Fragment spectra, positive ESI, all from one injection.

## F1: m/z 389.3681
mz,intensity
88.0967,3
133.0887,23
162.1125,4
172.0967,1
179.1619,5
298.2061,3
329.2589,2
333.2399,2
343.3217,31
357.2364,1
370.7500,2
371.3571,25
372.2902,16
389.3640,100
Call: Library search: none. No confident formula. Neutral losses: H2O to 371.3571. Low-mass fragments fit 162.1125 C7H16NO3+. RT = 7.4 min

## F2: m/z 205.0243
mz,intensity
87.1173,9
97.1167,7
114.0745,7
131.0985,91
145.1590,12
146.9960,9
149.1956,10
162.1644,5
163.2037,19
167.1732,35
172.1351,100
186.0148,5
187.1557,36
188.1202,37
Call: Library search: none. No confident formula. RT = 2.6 min

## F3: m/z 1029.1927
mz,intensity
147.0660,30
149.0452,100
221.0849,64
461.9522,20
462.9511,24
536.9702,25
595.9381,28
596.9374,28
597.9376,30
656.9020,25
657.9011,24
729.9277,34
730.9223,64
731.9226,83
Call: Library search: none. No confident formula. Low-mass fragments fit 149.0452 C5H9O5+, 147.0660 C6H11O4+. RT = 22.6 min

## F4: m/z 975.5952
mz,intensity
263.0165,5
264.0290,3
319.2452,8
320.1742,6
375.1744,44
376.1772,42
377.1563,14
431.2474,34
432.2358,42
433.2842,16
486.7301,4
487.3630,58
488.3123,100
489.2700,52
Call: Tentative composition C58H87O8P2+. What was isolated is the M+2 isotope of that ion. RT = 6.0 min

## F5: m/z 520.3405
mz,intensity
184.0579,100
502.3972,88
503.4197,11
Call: The ion is C26H51NO7P+. This scan alone may not settle the call. RT = 6.6 min

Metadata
Instrument: LTQ Velos ETD
Run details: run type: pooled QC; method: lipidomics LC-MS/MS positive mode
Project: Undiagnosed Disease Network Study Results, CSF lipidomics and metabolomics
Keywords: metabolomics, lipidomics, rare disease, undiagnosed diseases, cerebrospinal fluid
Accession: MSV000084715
